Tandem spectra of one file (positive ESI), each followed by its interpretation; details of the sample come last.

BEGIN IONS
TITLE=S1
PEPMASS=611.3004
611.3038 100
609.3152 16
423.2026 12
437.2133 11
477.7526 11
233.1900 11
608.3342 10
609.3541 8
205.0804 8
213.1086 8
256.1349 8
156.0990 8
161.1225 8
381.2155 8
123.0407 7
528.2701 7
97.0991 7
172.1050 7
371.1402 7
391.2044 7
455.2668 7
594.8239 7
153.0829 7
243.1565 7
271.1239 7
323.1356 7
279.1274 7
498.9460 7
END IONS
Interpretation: The ion is C29H48NaO12+. Another ion of the same compound would help confirm this. RT 5.1 min.

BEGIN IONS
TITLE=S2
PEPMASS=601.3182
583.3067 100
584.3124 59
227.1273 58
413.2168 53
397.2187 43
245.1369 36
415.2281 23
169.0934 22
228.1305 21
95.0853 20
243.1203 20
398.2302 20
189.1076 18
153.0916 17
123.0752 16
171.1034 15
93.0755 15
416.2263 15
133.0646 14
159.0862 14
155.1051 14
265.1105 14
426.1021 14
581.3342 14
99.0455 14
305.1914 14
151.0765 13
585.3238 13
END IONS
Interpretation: Losses from the precursor: H2O to 583.3067. No formula scored well. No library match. RT 5.1 min.

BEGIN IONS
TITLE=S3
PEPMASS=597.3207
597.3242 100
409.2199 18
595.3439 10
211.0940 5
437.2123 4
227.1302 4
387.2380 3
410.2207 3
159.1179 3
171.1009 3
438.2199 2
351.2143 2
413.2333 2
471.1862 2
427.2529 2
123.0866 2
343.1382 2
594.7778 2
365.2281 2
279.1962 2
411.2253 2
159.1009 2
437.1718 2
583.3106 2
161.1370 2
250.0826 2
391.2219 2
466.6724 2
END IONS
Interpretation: Ion formula probably C29H50NaO11+. RT 5.1 min.
Assigned peaks: m/z 597.3242 precursor; m/z 583.3106 C28H48NaO11+; m/z 471.1862 C20H32NaO11+; m/z 437.2123 C21H34NaO8+; m/z 365.2281 C19H34NaO5+; m/z 227.1302 C12H19O4+; m/z 211.0940 C9H16NaO4+; m/z 159.1179 C12H15+; m/z 159.1009 C8H15O3+

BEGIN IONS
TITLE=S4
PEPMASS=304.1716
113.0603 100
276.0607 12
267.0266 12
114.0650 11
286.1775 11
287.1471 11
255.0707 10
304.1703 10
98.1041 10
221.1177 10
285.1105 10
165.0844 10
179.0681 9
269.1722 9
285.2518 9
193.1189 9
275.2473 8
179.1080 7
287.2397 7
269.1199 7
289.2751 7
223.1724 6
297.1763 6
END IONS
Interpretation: Ion formula probably C14H26NO6+. A better scan would help confirm this. RT 5.2 min.
Assigned peaks: m/z 287.1471 C14H23O6+; m/z 221.1177 C13H17O3+; m/z 179.1080 C11H15O2+; m/z 113.0603 C6H9O2+
Candidates for C14H22O6 [M+NH4]+, with the chance of each: C=C(C)C(=O)OCCOCCOCCOC(=O)C(=C)C: 0.22; not listed: 0.78

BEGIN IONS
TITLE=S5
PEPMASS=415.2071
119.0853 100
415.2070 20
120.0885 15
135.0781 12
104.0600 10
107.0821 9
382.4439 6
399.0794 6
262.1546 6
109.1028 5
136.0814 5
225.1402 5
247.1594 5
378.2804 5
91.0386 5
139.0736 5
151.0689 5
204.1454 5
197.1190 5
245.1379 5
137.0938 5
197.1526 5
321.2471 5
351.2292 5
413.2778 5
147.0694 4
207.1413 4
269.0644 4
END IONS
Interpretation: The ion is C22H32NaO6+. A better scan would help confirm this. RT 5.2 min.
Assigned peaks: m/z 415.2070 precursor; m/z 197.1190 C11H17O3+; m/z 137.0938 C7H14NaO+; m/z 135.0781 C7H12NaO+; m/z 119.0853 C9H11+; m/z 109.1028 C8H13+; m/z 91.0386 C3H7O3+

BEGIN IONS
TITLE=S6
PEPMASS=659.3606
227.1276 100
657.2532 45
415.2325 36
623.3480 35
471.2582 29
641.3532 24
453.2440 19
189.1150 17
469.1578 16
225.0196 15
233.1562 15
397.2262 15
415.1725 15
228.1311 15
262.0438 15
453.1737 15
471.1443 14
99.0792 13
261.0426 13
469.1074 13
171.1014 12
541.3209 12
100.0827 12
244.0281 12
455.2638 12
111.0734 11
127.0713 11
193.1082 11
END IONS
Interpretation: Ion formula probably C33H55O13+. A better scan would help confirm this. RT 5.2 min.
Assigned peaks: m/z 641.3532 C33H53O12+; m/z 623.3480 C33H51O11+; m/z 471.2582 C24H39O9+; m/z 455.2638 C24H39O8+; m/z 453.2440 C24H37O8+; m/z 415.2325 C21H35O8+; m/z 397.2262 C21H33O7+; m/z 233.1562 C15H21O2+; m/z 227.1276 C12H19O4+; m/z 193.1082 C8H17O5+; m/z 171.1014 C9H15O3+; m/z 99.0792 C6H11O+

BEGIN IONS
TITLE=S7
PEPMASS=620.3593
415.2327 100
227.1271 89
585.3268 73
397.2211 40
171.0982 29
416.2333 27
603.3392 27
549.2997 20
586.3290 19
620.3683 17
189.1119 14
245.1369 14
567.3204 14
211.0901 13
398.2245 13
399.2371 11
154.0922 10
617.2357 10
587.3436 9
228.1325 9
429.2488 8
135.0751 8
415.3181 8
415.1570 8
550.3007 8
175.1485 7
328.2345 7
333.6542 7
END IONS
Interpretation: Ion formula probably C30H54NO12+. RT 5.2 min.
Assigned peaks: m/z 620.3683 precursor; m/z 603.3392 C30H51O12+; m/z 585.3268 C30H49O11+; m/z 567.3204 C30H47O10+; m/z 549.2997 C30H45O9+; m/z 429.2488 C22H37O8+; m/z 415.3181 C27H43O3+; m/z 415.2327 C21H35O8+; m/z 399.2371 C21H35O7+; m/z 397.2211 C21H33O7+; m/z 245.1369 C12H21O5+; m/z 227.1271 C12H19O4+; m/z 189.1119 C9H17O4+; m/z 175.1485 C13H19+

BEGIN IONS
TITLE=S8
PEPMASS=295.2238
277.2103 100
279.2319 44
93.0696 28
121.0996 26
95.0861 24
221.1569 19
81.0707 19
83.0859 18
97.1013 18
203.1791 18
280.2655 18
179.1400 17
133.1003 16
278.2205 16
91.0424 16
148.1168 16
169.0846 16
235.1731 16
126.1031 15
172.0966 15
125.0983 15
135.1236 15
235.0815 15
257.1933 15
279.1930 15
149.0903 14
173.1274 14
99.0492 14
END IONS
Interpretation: Low-mass fragments fit 149.0903 C5H13N2O3+, 97.1013 C7H13+, 95.0861 C7H11+, 83.0859 C6H11+, 81.0707 C6H9+. No formula scored well. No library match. RT 5.2 min.

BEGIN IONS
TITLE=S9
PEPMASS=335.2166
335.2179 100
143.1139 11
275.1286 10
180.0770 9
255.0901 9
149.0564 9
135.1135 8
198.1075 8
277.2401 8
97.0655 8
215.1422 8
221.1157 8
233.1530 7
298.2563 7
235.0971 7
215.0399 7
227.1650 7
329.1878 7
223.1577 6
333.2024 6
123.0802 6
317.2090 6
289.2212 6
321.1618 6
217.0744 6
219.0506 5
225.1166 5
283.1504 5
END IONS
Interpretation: Ion formula probably C18H32NaO4+. Another ion of the same compound would help confirm this. RT 5.3 min.

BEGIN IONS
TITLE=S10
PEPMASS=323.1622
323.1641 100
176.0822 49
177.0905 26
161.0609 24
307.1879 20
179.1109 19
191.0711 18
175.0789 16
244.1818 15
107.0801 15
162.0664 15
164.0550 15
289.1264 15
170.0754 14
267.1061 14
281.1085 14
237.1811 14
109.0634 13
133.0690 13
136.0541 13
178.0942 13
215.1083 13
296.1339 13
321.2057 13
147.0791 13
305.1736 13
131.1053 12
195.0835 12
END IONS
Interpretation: Ion formula probably C16H23N2O5+. The call may need more than this one scan. RT 5.3 min.
Assigned peaks: m/z 323.1641 precursor; m/z 215.1083 C14H15O2+; m/z 191.0711 C11H11O3+; m/z 177.0905 C11H13O2+; m/z 164.0550 C5H10NO5+; m/z 161.0609 C10H9O2+; m/z 147.0791 C10H11O+; m/z 131.1053 C7H15O2+; m/z 109.0634 C7H9O+; m/z 107.0801 C3H11N2O2+

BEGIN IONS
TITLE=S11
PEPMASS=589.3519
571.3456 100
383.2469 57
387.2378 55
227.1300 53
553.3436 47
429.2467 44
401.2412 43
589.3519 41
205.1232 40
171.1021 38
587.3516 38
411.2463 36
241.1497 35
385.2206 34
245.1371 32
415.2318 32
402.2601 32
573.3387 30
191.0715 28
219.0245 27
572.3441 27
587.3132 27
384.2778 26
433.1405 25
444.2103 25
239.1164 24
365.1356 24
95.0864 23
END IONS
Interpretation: Losses from the precursor: H2O to 571.3456. Low-mass fragments fit 95.0864 C7H11+. No formula scored well. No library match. RT 5.3 min.

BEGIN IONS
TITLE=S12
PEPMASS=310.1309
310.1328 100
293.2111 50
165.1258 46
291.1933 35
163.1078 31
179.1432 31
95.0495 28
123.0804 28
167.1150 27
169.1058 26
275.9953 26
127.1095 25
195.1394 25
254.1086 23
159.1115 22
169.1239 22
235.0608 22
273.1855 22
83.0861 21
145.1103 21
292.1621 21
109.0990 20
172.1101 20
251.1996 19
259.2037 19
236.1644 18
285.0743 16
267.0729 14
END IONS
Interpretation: Ion formula probably C15H20NO6+. The call may need more than this one scan. RT 5.3 min.

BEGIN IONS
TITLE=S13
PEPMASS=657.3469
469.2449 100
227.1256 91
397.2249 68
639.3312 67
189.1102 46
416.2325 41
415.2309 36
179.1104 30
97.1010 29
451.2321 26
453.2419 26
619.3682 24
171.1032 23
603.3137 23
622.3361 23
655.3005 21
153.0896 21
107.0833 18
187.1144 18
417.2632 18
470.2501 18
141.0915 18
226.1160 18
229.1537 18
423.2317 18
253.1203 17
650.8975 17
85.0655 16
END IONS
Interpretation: Losses from the precursor: 3 H2O to 603.3137. Low-mass fragments fit 97.1010 C7H13+. No formula scored well. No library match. RT 5.3 min.

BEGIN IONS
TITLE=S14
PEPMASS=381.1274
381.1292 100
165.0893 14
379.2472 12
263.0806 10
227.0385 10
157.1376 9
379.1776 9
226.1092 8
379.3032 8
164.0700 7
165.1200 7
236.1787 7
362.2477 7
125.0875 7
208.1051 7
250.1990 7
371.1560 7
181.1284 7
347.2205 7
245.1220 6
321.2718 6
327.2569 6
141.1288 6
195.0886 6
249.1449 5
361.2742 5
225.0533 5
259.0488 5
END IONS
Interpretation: Ion formula probably C20H22NaO6+. Another ion of the same compound would help confirm this. RT 5.5 min.

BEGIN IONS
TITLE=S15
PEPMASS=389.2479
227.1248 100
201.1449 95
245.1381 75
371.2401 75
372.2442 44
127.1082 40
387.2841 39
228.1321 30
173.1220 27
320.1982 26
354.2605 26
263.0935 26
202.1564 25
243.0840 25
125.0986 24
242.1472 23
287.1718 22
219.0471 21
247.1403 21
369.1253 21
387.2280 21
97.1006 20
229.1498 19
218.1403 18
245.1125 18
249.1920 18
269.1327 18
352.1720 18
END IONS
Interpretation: Ion formula probably C20H37O7+. A better scan would help confirm this. Much of the strong signal is not assigned to this ion. RT 5.5 min.

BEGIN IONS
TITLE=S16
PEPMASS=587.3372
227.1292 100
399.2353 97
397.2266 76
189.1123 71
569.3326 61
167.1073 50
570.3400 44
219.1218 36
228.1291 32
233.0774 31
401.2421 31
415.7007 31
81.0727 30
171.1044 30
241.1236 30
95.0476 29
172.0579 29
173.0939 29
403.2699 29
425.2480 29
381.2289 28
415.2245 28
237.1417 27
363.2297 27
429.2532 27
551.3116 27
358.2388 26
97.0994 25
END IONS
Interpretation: Likely formula C30H50O11 ([M+H]+, ion C30H51O11+). A better scan would help confirm this. RT 5.6 min.
Assigned peaks: m/z 569.3326 C30H49O10+; m/z 429.2532 C22H37O8+; m/z 403.2699 C21H39O7+; m/z 399.2353 C21H35O7+; m/z 397.2266 C21H33O7+; m/z 381.2289 C21H33O6+; m/z 241.1236 C16H17O2+; m/z 227.1292 C12H19O4+; m/z 219.1218 C10H19O5+; m/z 189.1123 C9H17O4+; m/z 167.1073 C10H15O2+; m/z 97.0994 C7H13+; m/z 95.0476 C6H7O+

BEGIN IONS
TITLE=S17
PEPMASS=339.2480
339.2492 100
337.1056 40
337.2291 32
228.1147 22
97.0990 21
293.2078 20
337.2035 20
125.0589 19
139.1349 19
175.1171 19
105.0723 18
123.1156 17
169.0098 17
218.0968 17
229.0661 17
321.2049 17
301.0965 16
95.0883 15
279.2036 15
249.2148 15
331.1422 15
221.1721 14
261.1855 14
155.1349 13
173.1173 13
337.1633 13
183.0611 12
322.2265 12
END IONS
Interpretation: Ion formula probably C18H36NaO4+. Another ion of the same compound would help confirm this. Much of the strong signal is not assigned to this ion. RT 5.6 min.

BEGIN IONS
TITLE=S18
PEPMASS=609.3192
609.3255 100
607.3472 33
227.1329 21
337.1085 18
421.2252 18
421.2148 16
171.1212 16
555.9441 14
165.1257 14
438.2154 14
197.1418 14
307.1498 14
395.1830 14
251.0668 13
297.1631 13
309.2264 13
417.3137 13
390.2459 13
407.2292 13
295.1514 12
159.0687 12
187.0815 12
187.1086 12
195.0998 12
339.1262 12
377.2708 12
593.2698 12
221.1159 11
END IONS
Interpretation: Ion formula probably C30H50NaO11+. Another ion of the same compound would help confirm this. RT 5.6 min.

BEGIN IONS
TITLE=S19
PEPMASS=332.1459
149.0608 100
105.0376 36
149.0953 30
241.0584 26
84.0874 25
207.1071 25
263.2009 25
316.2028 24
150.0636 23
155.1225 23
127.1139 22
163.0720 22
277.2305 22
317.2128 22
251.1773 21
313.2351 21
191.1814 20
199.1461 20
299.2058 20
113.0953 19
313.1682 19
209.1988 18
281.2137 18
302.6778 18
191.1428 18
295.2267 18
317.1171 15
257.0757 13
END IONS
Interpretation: Ion formula probably C18H22NO5+. A better scan would help confirm this. Much of the strong signal is not assigned to this ion. RT 5.6 min.

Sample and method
Instrument: maXis
Run type: blank
Method: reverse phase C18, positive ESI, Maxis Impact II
Title: Lululemon clothes study
Repository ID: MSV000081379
